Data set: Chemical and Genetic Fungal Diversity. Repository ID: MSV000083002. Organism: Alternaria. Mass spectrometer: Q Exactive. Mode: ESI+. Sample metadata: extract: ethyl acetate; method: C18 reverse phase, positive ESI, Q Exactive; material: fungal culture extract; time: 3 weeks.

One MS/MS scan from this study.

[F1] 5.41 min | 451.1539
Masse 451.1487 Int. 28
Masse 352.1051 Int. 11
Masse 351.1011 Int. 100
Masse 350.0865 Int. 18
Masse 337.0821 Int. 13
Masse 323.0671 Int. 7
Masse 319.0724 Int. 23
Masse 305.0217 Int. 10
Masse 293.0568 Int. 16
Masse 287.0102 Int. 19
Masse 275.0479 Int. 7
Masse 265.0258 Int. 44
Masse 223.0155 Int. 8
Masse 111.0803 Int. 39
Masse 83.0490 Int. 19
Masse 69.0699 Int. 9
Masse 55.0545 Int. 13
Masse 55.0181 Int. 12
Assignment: Low-mass fragments fit 111.0803 C7H11O+, 83.0490 C5H7O+, 69.0699 C5H9+, 55.0545 C4H7+, 55.0181 C3H3O+.
